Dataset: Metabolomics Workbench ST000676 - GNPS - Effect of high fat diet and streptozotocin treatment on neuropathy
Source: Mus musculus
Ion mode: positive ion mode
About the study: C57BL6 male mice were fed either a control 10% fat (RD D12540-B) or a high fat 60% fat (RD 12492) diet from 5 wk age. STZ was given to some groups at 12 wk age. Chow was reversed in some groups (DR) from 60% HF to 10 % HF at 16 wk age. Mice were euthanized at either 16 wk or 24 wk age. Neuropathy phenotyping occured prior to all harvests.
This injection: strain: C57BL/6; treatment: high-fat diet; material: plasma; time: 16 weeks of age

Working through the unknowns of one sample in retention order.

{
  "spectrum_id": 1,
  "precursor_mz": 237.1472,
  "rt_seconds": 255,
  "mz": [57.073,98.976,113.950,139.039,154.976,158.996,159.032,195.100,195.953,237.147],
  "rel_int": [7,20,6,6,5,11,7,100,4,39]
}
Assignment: Mass differences fit C3H6 to 195.100. Tentative formulas, best first: C14H21O3+ (30% of fragment height). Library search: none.

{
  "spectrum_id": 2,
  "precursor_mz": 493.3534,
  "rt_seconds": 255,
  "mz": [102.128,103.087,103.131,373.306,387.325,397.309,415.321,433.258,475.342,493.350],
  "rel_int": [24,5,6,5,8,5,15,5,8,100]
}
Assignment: Mass differences fit H2O to 475.342. By mass alone: 103.087 C4H11N2O+, 102.128 C6H16N+. Formula: undetermined. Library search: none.

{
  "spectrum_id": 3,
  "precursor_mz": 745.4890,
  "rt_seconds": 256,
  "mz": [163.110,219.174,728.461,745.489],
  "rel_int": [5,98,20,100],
  "assignment": ["","C15H23O+","C44H62N3O6+ loss of NH3","C44H65N4O6+ (precursor)"]
}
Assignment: [M+NH4]+ of C44H61N3O6; best candidate, uncertain: CC(C)(C)c1cc(Cn2c(=O)n(Cc3cc(C(C)(C)C)c(O)c(C(C)(C)C)c3)c(=O)n(Cc3cc(C(C)(C)C)c(O)c(C(C)(C)C)c3)c2=O)ccc1O. Class: Benzene and substituted derivatives.
Ranked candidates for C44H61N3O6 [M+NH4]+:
- CC(C)(C)c1cc(Cn2c(=O)n(Cc3cc(C(C)(C)C)c(O)c(C(C)(C)C)c3)c(=O)n(Cc3cc(C(C)(C)C)c(O)c(C(C)(C)C)c3)c2=O)ccc1O, p=67%
- none of these, p=33%

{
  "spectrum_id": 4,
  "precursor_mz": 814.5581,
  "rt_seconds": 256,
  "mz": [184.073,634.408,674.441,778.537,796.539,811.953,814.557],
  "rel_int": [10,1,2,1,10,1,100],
  "assignment": ["C5H15NO4P+","C32H61NO9P+","C35H65NO9P+","C44H77NO8P+ loss of 2 H2O","","","C44H81NO10P+ (precursor)"]
}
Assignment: C44H81NO10P+; most likely C44H80NO10P as [M+H]+. No structure assigned. Class: Glycerophospholipids.

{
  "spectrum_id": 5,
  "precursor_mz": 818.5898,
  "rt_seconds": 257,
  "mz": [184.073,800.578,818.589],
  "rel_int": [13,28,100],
  "assignment": ["C5H15NO4P+","C44H83NO9P+ loss of H2O","C44H85NO10P+ (precursor)"]
}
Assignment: Tentative composition C44H85NO10P+. Class: Glycerophospholipids.

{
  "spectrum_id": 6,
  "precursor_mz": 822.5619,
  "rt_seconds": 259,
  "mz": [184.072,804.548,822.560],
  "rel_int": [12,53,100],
  "assignment": ["C5H15NO4P+","C46H79NO8P+ loss of H2O","C46H81NO9P+ (precursor)"]
}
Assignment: Likely the lipid PC 38:6;O (C46H80NO9P, [M+H]+).

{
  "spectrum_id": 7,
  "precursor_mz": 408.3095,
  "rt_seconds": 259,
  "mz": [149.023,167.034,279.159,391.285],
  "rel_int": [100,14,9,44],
  "assignment": ["C8H5O3+","C8H7O4+","C16H23O4+","C24H39O4+ loss of NH3"]
}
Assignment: C24H42NO4+; most likely C24H38O4 as [M+NH4]+. No structure assigned. Class: Benzene and substituted derivatives.
Ranked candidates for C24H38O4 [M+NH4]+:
- Bis(2-ethylhexyl) terephthalate, CCCCC(CC)COC(=O)c1ccc(C(=O)OCC(CC)CCCC)cc1, p=30%
- bis(2-ethylhexyl) benzene-1,3-dicarboxylate, CCCCC(CC)COC(=O)c1cccc(C(=O)OCC(CC)CCCC)c1, p=9%
- dioctyl benzene-1,4-dicarboxylate, CCCCCCCCOC(=O)c1ccc(C(=O)OCCCCCCCC)cc1, p=6%
- bis(6-methylheptyl) benzene-1,3-dicarboxylate, CC(C)CCCCCOC(=O)c1cccc(C(=O)OCCCCCC(C)C)c1, p=4%
- dioctyl benzene-1,3-dicarboxylate, CCCCCCCCOC(=O)c1cccc(C(=O)OCCCCCCCC)c1, p=4%
- none of these, p=47%

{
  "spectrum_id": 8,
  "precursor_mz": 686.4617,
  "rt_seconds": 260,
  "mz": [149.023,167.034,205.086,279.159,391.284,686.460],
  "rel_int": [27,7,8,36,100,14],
  "assignment": ["C8H5O3+","C8H7O4+","C12H13O3+","C16H23O4+","C24H39O4+","C40H64NO8+ (precursor)"]
}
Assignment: Tentative composition C40H64NO8+. This ion alone may not settle the call.

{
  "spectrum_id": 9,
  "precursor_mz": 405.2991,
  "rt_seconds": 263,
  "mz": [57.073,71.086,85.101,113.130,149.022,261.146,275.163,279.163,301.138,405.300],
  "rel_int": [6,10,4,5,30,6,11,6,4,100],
  "assignment": ["","C5H11+","C6H13+","","C8H5O3+","","C17H23O3+","","","C25H41O4+ (precursor)"]
}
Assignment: C25H41O4+; most likely C25H40O4 as [M+H]+. No structure assigned. Class: Benzene and substituted derivatives. A better scan would help confirm this.
Ranked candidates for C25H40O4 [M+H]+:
- CC(C)CCCCCCOC(=O)c1ccccc1C(=O)OCCCCCC(C)C, p=8%
- 2-(15-methylhexadecoxycarbonyl)benzoic acid, CC(C)CCCCCCCCCCCCCCOC(=O)c1ccccc1C(=O)O, p=7%
- 2-(14-methylhexadecoxycarbonyl)benzoic acid, CCC(C)CCCCCCCCCCCCCOC(=O)c1ccccc1C(=O)O, p=5%
- 2-O-nonan-2-yl 1-O-octyl benzene-1,2-dicarboxylate, CCCCCCCCOC(=O)c1ccccc1C(=O)OC(C)CCCCCCC, p=3%
- CCCCCCCCCOC(=O)c1ccccc1C(=O)OCC(C)CC(C)(C)C, p=3%
- none of these, p=74%

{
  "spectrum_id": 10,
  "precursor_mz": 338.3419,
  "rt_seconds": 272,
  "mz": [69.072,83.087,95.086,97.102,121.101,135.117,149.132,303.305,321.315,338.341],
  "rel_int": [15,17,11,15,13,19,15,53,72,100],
  "assignment": ["","","C7H11+","C7H13+","C9H13+","C10H15+","C11H17+","C22H39+ loss of H2O + NH3","C22H41O+ loss of NH3","C22H44NO+ (precursor)"]
}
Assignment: A weak lead: FA 22:1 amide, C22H43NO, [M+H]+.

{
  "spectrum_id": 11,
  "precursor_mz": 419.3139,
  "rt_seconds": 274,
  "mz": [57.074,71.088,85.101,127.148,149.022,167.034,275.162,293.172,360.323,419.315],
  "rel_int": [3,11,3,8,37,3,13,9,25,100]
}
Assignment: Ion formula C26H43O4+; adduct and structure open. A better scan would help confirm this.

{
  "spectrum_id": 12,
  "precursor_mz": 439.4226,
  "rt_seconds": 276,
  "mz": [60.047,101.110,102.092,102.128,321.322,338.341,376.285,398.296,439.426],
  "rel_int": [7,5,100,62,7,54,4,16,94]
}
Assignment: By mass alone: 102.128 C6H16N+. Tentative formulas, best first: C27H55N2O2+ (55% of fragment height). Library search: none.

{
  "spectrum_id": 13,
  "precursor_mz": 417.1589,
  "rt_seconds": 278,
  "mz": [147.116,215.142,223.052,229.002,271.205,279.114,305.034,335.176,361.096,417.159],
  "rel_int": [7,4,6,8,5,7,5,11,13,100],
  "assignment": ["C11H15+","C15H19O+","C11H12O3P+","C5H11O6P2+","","C15H20O3P+","C11H15O6P2+","C19H28O3P+ loss of H3O3P","C15H23O6P2+ loss of C4H8","C19H31O6P2+ (precursor)"]
}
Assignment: C19H31O6P2+; most likely C19H30O6P2 as [M+H]+. No structure assigned.
Ranked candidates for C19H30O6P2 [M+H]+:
- CC(C)(C)c1ccc(OP2OCC3(COP(O)OC3)CO2)c(C(C)(C)C)c1, p=49%
- none of these, p=51%

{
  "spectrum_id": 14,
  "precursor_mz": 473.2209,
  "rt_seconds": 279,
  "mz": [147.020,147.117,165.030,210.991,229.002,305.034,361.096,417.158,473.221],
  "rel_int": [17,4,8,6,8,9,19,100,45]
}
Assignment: Mass differences fit C4H8 to 417.158. Tentative formulas, best first: C23H39O6P2+ (95% of fragment height). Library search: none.

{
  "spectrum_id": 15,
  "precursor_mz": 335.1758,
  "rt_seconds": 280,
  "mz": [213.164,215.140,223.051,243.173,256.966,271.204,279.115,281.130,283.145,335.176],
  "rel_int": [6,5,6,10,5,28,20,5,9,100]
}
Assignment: Mass differences fit C4H8 to 279.115. Tentative formulas, best first: C19H28O3P+ (70% of fragment height). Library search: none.

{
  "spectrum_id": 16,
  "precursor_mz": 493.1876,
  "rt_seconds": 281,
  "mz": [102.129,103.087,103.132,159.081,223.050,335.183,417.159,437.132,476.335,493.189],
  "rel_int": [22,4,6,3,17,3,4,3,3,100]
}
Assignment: By mass alone: 103.087 C4H11N2O+, 102.129 C6H16N+. Formula: undetermined. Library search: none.

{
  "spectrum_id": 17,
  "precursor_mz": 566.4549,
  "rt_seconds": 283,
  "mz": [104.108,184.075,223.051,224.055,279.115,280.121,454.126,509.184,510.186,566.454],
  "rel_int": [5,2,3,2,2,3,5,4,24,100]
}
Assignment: Tentative composition C30H65NO6P+.

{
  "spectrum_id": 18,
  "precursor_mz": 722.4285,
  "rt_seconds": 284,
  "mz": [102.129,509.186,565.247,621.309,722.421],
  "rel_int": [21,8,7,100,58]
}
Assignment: By mass alone: 102.129 C6H16N+. Tentative formulas, best first: C35H64NO14+ (96% of fragment height). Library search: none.

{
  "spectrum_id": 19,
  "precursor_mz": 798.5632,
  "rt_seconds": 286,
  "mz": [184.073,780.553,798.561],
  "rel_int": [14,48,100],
  "assignment": ["C5H15NO4P+","C44H79NO8P+ loss of H2O","C44H81NO9P+ (precursor)"]
}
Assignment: C44H81NO9P+; most likely C44H80NO9P as [M+H]+. No structure assigned. Class: Glycerophospholipids.

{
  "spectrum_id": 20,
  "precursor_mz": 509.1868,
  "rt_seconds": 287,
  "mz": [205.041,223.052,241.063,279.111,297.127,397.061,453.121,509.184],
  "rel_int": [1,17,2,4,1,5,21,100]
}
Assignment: Likely metal adduct ion.

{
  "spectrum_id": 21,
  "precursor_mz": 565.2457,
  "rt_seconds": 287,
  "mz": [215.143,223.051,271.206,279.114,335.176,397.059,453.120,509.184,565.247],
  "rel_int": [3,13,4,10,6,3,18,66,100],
  "assignment": ["C15H19O+","","C19H27O+","","","C17H19O7P2+","C21H27O7P2+","C25H35O7P2+ loss of C4H8","C29H43O7P2+ (precursor)"]
}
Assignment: Tentative composition C29H43O7P2+.

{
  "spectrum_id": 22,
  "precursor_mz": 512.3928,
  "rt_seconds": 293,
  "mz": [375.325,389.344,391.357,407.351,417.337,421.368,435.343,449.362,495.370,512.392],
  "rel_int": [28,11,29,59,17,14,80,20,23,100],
  "assignment": ["C25H43O2+","C26H45O2+","C26H47O2+","C26H47O3+","C27H45O3+ loss of C2H9NO3","C27H49O3+ loss of C2H5NO3","","C28H49O4+ loss of CH5NO2","C29H51O6+ loss of NH3","C29H54NO6+ (precursor)"]
}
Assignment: C29H54NO6+; most likely C29H50O6 as [M+NH4]+. No structure assigned.

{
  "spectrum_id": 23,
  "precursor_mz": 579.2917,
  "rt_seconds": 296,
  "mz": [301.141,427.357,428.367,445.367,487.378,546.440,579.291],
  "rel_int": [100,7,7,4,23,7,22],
  "assignment": ["C16H22NaO4+","","","","","","C32H44NaO8+ (precursor)"]
}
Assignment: Tentative composition C32H44NaO8+.

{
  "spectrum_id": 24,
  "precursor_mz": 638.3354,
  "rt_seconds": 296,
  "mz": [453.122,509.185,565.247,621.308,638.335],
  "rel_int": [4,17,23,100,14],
  "assignment": ["C21H27O7P2+","C25H35O7P2+","C29H43O7P2+ loss of C4H11N","C33H51O7P2+ loss of NH3","C33H54NO7P2+ (precursor)"]
}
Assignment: Tentative composition C33H54NO7P2+.
Ranked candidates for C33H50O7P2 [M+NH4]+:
- CC(C)(C)c1ccc(OP2OCC3(CO2)COP(=O)(Oc2ccc(C(C)(C)C)cc2C(C)(C)C)OC3)c(C(C)(C)C)c1, p=39%
- none of these, p=61%

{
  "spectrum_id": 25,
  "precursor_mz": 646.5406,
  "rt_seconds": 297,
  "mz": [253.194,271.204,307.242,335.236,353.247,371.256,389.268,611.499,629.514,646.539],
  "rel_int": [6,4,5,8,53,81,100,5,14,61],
  "assignment": ["C19H25+","C19H27O+","C23H31+","C24H31O+","C24H33O2+","","C24H37O4+","","C40H69O5+ loss of NH3","C40H72NO5+ (precursor)"]
}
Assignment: Tentative composition C40H72NO5+.

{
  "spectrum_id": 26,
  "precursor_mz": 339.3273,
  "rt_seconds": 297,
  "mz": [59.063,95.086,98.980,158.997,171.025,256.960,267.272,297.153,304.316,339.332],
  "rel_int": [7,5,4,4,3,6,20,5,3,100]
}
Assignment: By mass alone: 95.086 C7H11+. Formula: undetermined. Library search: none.

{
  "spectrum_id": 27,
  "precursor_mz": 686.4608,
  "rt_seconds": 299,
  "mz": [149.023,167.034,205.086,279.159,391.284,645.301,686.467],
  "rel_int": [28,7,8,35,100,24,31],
  "assignment": ["C8H5O3+","C8H7O4+","C12H13O3+","C16H23O4+","C24H39O4+","","C40H64NO8+ (precursor)"]
}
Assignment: Tentative composition C40H64NO8+. This ion alone may not settle the call.

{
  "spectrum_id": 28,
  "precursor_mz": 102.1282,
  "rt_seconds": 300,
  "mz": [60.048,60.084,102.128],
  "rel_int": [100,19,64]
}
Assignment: Tentative composition C6H16N+. Much of the strong signal is not assigned to this ion.

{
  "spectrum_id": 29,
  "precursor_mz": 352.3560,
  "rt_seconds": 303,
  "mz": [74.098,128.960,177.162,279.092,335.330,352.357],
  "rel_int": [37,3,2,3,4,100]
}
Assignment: Mass differences fit NH3 to 335.330. Tentative formulas, best first: C23H46NO+ (38% of fragment height). The first would be C23H45NO as [M+H]+. If C23H46NO+: fragments: 335.330 C23H43O+, 74.098 C4H12N+. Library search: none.

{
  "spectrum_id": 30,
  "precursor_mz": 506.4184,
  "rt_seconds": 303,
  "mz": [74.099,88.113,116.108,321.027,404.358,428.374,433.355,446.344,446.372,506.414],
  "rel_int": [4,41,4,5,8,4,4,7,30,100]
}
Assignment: Mass differences fit C6H6 to 428.374. By mass alone: 116.108 C6H14NO+, 88.113 C5H14N+. Tentative formulas, best first: C31H56NO4+ (45% of fragment height). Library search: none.

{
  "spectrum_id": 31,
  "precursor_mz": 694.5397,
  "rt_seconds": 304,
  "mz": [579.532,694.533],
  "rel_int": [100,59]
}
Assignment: Ion formula C37H77NO8P+; adduct and structure open.

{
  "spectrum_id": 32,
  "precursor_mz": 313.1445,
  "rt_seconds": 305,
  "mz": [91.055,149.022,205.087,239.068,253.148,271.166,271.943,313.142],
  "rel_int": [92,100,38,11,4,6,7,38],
  "assignment": ["C7H7+","","C12H13O3+","","","","","C19H21O4+ (precursor)"]
}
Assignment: Ion formula C19H21O4+; adduct and structure open. A better scan would help confirm this.

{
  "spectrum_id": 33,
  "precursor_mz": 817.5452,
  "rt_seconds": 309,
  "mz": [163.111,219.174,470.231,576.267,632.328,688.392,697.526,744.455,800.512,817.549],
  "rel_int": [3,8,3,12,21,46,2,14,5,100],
  "assignment": ["C11H15O+","C15H23O+","","C32H38N3O7+","","C40H54N3O7+","","C44H62N3O7+ loss of C4H11N","","C48H73N4O7+ (precursor)"]
}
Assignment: Tentative composition C48H73N4O7+. A better scan would help confirm this.

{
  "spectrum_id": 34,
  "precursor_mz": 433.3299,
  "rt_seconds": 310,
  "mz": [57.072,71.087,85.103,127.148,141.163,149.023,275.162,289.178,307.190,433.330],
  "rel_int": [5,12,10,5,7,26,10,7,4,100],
  "assignment": ["","","","C9H19+","C10H21+","C8H5O3+","","","C18H27O4+","C27H45O4+ (precursor)"]
}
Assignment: C27H45O4+; most likely C27H44O4 as [M+H]+. No structure assigned. Class: Benzene and substituted derivatives. A better scan would help confirm this.
Ranked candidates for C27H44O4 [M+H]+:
- 2-O-decyl 1-O-nonyl benzene-1,2-dicarboxylate, CCCCCCCCCCOC(=O)c1ccccc1C(=O)OCCCCCCCCC, p=13%
- none of these, p=87%
